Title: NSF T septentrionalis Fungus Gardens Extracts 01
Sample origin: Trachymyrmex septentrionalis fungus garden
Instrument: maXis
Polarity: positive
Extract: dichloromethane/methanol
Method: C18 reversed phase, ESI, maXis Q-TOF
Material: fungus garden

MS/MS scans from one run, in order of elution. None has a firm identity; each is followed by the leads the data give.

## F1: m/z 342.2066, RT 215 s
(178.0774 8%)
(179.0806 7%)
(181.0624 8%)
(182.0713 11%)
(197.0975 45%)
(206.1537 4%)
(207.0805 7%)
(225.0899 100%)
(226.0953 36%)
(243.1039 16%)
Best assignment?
Tentative composition C21H28NO3+. This scan alone may not settle the call.

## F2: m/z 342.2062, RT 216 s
(178.0740 5%)
(179.0869 7%)
(197.0957 13%) <C14H13O+ loss of C7H15NO2>
(225.0913 100%) <C15H13O2+ loss of C6H15NO>
(226.0928 17%)
(243.1054 4%)
Best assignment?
Tentative composition C21H28NO3+.

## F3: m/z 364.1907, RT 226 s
(169.0999 10%)
(179.0828 12%)
(181.0643 6%) <C13H9O+ loss of C10H17NO2>
(182.0732 15%) <C13H10O+•>
(197.0963 68%) <C14H13O+ loss of C9H13NO2>
(198.0966 10%)
(207.0789 7%)
(210.0679 5%)
(225.0903 100%) <C15H13O2+ loss of C8H13NO>
(226.0941 10%)
(319.1323 7%) <C21H19O3+ loss of C2H7N>
What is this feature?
Tentative composition C23H26NO3+. This scan alone may not settle the call.

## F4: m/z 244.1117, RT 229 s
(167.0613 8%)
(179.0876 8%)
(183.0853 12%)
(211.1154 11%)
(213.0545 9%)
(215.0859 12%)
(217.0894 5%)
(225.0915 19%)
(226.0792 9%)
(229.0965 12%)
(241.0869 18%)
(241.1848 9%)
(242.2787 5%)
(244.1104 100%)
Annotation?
Tentative composition C18H14N+. This scan alone may not settle the call.

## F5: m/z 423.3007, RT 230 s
(169.1028 5%)
(178.0796 4%)
(181.0643 10%) <C13H9O+>
(197.0953 28%) <C14H13O+>
(213.0863 4%)
(225.0912 50%) <C15H13O2+ loss of C12H26N2>
(226.0929 17%)
(227.1037 5%)
(324.1960 100%) <C21H26NO2+ loss of C6H13N>
(325.1963 13%)
(331.1333 6%)
(359.1269 6%)
Best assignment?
Tentative composition C27H39N2O2+.

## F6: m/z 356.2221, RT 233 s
(169.1071 9%)
(174.0634 7%)
(179.0888 7%)
(181.0651 20%) <C13H9O+ loss of C9H21NO2>
(182.0724 9%)
(183.0810 7%) <C13H11O+ loss of C9H19NO2>
(197.0959 53%) <C14H13O+ loss of C8H17NO2>
(198.0900 5%)
(207.0896 9%)
(225.0913 100%) <C15H13O2+ loss of C7H17NO>
(226.0955 13%)
(227.1194 6%)
(239.1007 5%)
(250.1796 8%) <C15H24NO2+ loss of C7H6O>
(256.1255 9%)
(281.9021 5%)
(282.0540 9%)
(313.0036 5%)
(315.1315 7%)
(320.9132 5%)
(338.2139 37%)
(339.2078 10%)
Best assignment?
Tentative composition C22H30NO3+.

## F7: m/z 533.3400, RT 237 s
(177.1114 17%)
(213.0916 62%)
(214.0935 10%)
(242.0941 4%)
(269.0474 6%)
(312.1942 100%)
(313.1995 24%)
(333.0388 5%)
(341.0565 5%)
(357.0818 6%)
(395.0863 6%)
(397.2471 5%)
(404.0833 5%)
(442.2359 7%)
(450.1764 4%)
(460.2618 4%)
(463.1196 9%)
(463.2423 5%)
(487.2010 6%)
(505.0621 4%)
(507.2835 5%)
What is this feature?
Tentative formulas, best first: C30H49N2O4S+ (score 0.09, explains 52%).

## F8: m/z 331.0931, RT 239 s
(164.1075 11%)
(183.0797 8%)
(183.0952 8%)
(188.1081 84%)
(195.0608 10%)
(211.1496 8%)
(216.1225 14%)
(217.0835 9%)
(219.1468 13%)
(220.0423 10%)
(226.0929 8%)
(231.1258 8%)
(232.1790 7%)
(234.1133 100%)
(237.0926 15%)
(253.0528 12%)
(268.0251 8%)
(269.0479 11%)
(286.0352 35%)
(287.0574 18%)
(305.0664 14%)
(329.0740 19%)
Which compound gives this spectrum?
Precursor loses C2H7N to 286.0352.

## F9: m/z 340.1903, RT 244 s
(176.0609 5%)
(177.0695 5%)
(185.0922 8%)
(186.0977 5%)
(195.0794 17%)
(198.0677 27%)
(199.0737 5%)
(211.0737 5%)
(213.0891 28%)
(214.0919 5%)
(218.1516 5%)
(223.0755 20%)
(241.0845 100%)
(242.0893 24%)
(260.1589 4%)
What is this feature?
Tentative formulas, best first: C21H26NO3+ (score 0.86, explains 44%). Under C21H26NO3+: peaks explained: 241.0845 C15H13O3+, 223.0755 C15H11O2+, 195.0794 C14H11O+, 177.0695 C14H9+.

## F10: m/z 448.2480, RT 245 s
(197.0975 22%)
(209.0961 21%) <C15H13O+>
(210.1037 4%)
(223.0774 5%)
(225.0915 100%) <C15H13O2+>
(226.0949 11%)
(237.0906 71%) <C16H13O2+>
(238.0935 13%)
(331.1320 31%) <C22H19O3+ loss of C6H15NO>
(332.1385 12%)
Annotation?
Tentative composition C28H34NO4+.

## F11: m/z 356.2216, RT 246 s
(179.0839 7%)
(197.0952 11%) <C14H13O+ loss of C8H17NO2>
(225.0909 100%) <C15H13O2+ loss of C7H17NO>
(226.0939 13%)
Best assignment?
Tentative composition C22H30NO3+. This scan alone may not settle the call.

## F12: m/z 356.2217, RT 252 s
(178.0838 5%)
(179.0840 15%)
(181.0633 6%)
(182.0715 12%) <C13H10O+•>
(197.0955 77%) <C14H13O+ loss of C8H17NO2>
(198.0977 6%)
(218.1589 4%)
(225.0909 100%) <C15H13O2+ loss of C7H17NO>
(226.0950 19%)
(324.1957 20%) <C21H26NO2+ loss of CH4O>
(325.1983 9%)
What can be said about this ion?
Tentative composition C22H30NO3+. This scan alone may not settle the call.

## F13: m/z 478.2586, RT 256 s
(197.0948 16%)
(206.1562 13%)
(218.1505 11%)
(223.0785 10%)
(225.0901 65%) <C15H13O2+>
(226.0951 12%)
(237.0904 100%) <C16H13O2+>
(238.0966 9%)
(313.1191 10%)
(314.1350 12%)
(324.1958 13%) <C21H26NO2+ loss of C8H10O3>
(325.1991 10%) <C18H29O5+ loss of C11H7N>
(331.1349 28%)
(343.1289 18%)
(344.1320 15%)
(354.2064 53%) <C22H28NO3+ loss of C7H8O2>
(355.2107 12%)
(357.1933 18%) <C21H27NO4+•>
(361.1516 10%)
(373.1691 10%)
(460.2467 22%) <C29H34NO4+ loss of H2O>
(478.2552 12%) <precursor>
What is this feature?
Tentative composition C29H36NO5+.

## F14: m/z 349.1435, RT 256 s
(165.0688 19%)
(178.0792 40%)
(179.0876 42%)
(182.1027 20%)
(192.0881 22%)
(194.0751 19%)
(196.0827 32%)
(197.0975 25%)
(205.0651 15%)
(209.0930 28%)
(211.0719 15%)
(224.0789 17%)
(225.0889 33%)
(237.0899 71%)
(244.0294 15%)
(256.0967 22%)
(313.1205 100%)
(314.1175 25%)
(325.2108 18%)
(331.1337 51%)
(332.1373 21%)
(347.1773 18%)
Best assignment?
Tentative composition C22H21O4+. Some main peaks are unassigned, so the spectrum may be mixed.

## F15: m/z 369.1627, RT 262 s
(218.1547 14%) <C14H20NO+ loss of C7H5NOS>
(224.0582 9%)
(242.0671 7%)
(252.0470 22%) <C15H10NOS+ loss of C6H15NO>
(253.0547 7%)
(270.0587 100%) <C15H12NO2S+ loss of C6H13N>
(271.0600 14%)
(288.0679 6%)
Which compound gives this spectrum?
Tentative composition C21H25N2O2S+.
